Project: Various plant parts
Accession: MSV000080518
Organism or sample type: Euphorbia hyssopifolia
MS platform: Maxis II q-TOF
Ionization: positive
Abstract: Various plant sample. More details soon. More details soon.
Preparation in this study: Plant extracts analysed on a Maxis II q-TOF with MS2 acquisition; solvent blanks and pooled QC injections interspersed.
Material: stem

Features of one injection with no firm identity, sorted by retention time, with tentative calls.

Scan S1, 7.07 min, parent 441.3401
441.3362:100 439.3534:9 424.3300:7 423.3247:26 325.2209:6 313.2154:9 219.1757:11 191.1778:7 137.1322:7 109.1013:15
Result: C29H45O3+; most likely C29H44O3 as [M+H]+. No structure assigned. Confidence 0.72.
Assigned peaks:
- m/z 441.3362 C29H45O3+ (precursor)
- m/z 423.3247 C29H43O2+ loss of H2O
- m/z 313.2154 C21H29O2+
- m/z 137.1322 C10H17+
- m/z 109.1013 C8H13+

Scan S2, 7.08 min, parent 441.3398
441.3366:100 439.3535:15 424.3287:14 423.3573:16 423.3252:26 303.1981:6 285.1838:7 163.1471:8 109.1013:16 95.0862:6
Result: The ion is C29H45O3+. A better scan would help confirm this.

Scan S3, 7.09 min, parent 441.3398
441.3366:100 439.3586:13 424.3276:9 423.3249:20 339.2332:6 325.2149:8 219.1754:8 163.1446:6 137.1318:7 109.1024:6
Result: The ion is C29H45O3+.

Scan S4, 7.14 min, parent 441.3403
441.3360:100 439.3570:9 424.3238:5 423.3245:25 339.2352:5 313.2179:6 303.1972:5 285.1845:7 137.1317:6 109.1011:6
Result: The ion is C29H45O3+. A better scan would help confirm this. Confidence 0.92.
Assigned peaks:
- m/z 441.3360 C29H45O3+ (precursor)
- m/z 423.3245 C29H43O2+ loss of H2O
- m/z 285.1845 C19H25O2+
- m/z 137.1317 C10H17+
- m/z 109.1011 C8H13+

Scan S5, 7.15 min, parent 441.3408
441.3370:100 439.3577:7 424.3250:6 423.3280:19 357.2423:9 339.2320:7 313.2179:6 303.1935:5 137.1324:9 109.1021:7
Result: The ion is C29H45O3+. A better scan would help confirm this.

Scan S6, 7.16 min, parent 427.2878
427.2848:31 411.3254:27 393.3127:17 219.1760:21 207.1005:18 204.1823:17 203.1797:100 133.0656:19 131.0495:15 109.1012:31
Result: Best ion formula, uncertain: C27H39O4+. This ion alone may not settle the call. Confidence 0.68.
Assigned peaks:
- m/z 427.2848 C27H39O4+ (precursor)
- m/z 207.1005 C12H15O3+
- m/z 133.0656 C9H9O+
- m/z 131.0495 C9H7O+
- m/z 109.1012 C8H13+

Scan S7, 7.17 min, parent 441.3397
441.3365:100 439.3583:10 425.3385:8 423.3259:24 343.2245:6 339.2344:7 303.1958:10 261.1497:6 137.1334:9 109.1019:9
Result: The ion is C29H45O3+.

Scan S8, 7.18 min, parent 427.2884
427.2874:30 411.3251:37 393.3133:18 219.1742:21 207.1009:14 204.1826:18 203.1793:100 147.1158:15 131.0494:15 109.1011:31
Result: Best ion formula, uncertain: C27H39O4+. Confidence 0.79.
Assigned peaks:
- m/z 427.2874 C27H39O4+ (precursor)
- m/z 219.1742 C15H23O+
- m/z 207.1009 C12H15O3+
- m/z 131.0494 C9H7O+
- m/z 109.1011 C8H13+

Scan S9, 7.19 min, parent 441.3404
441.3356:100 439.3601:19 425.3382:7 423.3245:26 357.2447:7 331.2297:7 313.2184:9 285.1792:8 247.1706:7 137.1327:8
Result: The ion is C29H45O3+. A better scan would help confirm this.

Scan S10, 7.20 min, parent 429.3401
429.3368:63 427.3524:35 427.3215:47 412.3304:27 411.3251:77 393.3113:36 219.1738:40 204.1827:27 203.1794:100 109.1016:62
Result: C28H45O3+; most likely C28H44O3 as [M+H]+. No structure assigned. Confidence 0.84.
Assigned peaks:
- m/z 429.3368 C28H45O3+ (precursor)
- m/z 411.3251 C28H43O2+ loss of H2O
- m/z 219.1738 C15H23O+
- m/z 109.1016 C8H13+

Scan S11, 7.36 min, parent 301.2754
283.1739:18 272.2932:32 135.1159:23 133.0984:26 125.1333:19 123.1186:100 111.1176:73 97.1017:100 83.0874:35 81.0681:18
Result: Best ion formula, uncertain: C18H37O3+. Some main peaks are unassigned, so the spectrum may be mixed.

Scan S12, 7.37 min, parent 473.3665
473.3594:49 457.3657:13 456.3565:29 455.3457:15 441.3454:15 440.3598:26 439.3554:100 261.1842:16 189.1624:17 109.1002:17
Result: The ion is C30H49O4+. A better scan would help confirm this.

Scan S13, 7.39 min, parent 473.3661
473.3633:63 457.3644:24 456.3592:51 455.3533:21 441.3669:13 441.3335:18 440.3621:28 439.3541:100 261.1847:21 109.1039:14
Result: The ion is C30H49O4+. A better scan would help confirm this.

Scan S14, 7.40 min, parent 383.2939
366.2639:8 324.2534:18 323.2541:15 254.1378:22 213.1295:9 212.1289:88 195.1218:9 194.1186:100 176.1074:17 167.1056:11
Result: Best ion formula, uncertain: C21H39N2O4+. A better scan would help confirm this. Confidence 0.77.
Assigned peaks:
- m/z 366.2639 C21H36NO4+ loss of NH3
- m/z 324.2534 C19H34NO3+ loss of C2H5NO
- m/z 254.1378 C13H20NO4+
- m/z 212.1289 C11H18NO3+
- m/z 176.1074 C11H14NO+

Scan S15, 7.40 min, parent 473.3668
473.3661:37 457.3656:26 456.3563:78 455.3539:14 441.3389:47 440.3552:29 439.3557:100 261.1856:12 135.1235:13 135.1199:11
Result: The ion is C30H49O4+. A better scan would help confirm this.

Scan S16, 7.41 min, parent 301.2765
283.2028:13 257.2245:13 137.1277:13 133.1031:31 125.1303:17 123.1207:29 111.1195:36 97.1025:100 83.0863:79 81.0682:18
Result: Best ion formula, uncertain: C18H37O3+.

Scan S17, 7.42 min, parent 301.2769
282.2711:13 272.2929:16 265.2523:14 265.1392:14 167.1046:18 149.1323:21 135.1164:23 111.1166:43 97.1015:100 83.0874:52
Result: Best ion formula, uncertain: C18H37O3+. Confidence 0.87.
Structure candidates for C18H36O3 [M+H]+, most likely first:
- 0.30 2-hydroxyoctadecanoate, CCCCCCCCCCCCCCCCC(O)C(=O)O
- 0.04 9-hydroxy-octadecanoate, CCCCCCCCCC(O)CCCCCCCC(=O)O
- 0.04 8-hydroxyoctadecanoic acid, CCCCCCCCCCC(O)CCCCCCC(=O)O
- 0.62 not listed
Assigned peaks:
- m/z 265.2523 C18H33O+ loss of 2 H2O
- m/z 111.1166 C8H15+
- m/z 97.1015 C7H13+

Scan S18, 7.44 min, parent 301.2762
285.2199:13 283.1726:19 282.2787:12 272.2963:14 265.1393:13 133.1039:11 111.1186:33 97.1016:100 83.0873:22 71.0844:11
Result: The ion is C18H37O3+.

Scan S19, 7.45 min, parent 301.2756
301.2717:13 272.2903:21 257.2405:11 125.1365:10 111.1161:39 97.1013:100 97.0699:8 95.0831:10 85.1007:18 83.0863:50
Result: C18H37O3+; most likely C18H36O3 as [M+H]+. No structure assigned. Likely class: Fatty Acyls. Confidence 0.89.
Structure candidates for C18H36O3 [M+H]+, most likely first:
- 0.30 2-hydroxyoctadecanoate, CCCCCCCCCCCCCCCCC(O)C(=O)O
- 0.06 8-hydroxyoctadecanoic acid, CCCCCCCCCCC(O)CCCCCCC(=O)O
- 0.64 not listed
Assigned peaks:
- m/z 301.2717 C18H37O3+ (precursor)
- m/z 111.1161 C8H15+
- m/z 97.1013 C7H13+
- m/z 85.1007 C6H13+
- m/z 83.0863 C6H11+

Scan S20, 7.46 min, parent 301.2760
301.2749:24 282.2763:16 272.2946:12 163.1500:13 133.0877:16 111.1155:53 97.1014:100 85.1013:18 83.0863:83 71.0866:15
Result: C18H37O3+; most likely C18H36O3 as [M+H]+. No structure assigned. Likely class: Fatty Acyls. Confidence 0.76.
Structure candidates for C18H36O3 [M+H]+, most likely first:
- 0.32 2-hydroxyoctadecanoate, CCCCCCCCCCCCCCCCC(O)C(=O)O
- 0.04 2-hydroxyhexadecyl acetate, CCCCCCCCCCCCCCC(O)COC(C)=O
- 0.64 not listed
Assigned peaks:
- m/z 301.2749 C18H37O3+ (precursor)
- m/z 97.1014 C7H13+
- m/z 85.1013 C6H13+
- m/z 83.0863 C6H11+

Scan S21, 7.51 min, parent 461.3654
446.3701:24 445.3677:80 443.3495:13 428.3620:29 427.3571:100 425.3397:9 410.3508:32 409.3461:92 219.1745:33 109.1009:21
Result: C29H49O4+; most likely C29H48O4 as [M+H]+. No structure assigned.

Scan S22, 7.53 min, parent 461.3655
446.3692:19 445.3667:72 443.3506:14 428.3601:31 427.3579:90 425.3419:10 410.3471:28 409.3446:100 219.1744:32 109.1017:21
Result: C29H49O4+; most likely C29H48O4 as [M+H]+. No structure assigned.

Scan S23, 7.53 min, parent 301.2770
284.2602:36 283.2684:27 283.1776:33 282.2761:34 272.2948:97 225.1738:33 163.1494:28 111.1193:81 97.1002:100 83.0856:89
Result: Best ion formula, uncertain: C18H37O3+. Some main peaks are unassigned, so the spectrum may be mixed.

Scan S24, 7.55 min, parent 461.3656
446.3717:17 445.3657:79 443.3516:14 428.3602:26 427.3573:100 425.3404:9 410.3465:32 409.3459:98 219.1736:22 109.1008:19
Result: The ion is C29H49O4+.

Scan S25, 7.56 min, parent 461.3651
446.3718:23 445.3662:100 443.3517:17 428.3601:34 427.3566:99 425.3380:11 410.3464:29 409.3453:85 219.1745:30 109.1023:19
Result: C29H49O4+; most likely C29H48O4 as [M+H]+. No structure assigned.

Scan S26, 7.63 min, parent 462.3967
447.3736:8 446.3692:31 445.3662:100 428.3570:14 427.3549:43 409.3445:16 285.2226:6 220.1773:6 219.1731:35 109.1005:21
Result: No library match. Formula: undetermined. Precursor loses NH3 to 445.3662, H2O + NH3 to 427.3549. Small ions: 109.1005 C8H13+.

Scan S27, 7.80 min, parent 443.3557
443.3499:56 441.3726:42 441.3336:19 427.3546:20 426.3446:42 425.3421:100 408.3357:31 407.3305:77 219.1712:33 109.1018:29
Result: The ion is C29H47O3+. A better scan would help confirm this.

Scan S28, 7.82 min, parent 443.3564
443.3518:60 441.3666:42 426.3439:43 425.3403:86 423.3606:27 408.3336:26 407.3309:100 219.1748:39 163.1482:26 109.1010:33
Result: The ion is C29H47O3+. A better scan would help confirm this.

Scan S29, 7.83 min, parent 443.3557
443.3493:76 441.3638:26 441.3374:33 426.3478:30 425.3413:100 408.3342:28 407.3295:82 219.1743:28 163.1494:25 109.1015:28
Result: C29H47O3+; most likely C29H46O3 as [M+H]+. No structure assigned. Confidence 0.89.
Assigned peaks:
- m/z 443.3493 C29H47O3+ (precursor)
- m/z 426.3478 C29H46O2+•
- m/z 425.3413 C29H45O2+ loss of H2O
- m/z 407.3295 C29H43O+ loss of 2 H2O
- m/z 219.1743 C15H23O+
- m/z 109.1015 C8H13+

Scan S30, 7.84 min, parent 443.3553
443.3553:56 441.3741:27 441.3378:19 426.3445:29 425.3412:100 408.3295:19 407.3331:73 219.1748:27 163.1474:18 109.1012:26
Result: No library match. Formula: undetermined. Precursor loses H2O to 425.3412. Small ions: 109.1012 C8H13+.

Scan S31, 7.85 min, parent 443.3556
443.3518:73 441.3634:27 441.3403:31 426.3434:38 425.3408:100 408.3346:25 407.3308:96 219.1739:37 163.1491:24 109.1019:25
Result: C29H47O3+; most likely C29H46O3 as [M+H]+. No structure assigned. A better scan would help confirm this. Confidence 0.88.
Assigned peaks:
- m/z 443.3518 C29H47O3+ (precursor)
- m/z 425.3408 C29H45O2+ loss of H2O
- m/z 407.3308 C29H43O+ loss of 2 H2O
- m/z 219.1739 C15H23O+
- m/z 109.1019 C8H13+

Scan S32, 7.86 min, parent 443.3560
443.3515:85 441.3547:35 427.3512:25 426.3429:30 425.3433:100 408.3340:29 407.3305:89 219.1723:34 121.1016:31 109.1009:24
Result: The ion is C29H47O3+. A better scan would help confirm this.

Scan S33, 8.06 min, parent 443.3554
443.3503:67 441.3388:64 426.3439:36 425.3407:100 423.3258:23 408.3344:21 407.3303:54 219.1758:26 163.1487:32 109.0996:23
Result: Best ion formula, uncertain: C29H47O3+. A better scan would help confirm this. Confidence 0.82.
Assigned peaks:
- m/z 443.3503 C29H47O3+ (precursor)
- m/z 425.3407 C29H45O2+ loss of H2O
- m/z 407.3303 C29H43O+ loss of 2 H2O

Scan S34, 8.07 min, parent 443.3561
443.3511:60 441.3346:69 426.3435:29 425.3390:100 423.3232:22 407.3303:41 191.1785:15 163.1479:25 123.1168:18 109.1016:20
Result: C29H47O3+; most likely C29H46O3 as [M+H]+. No structure assigned.
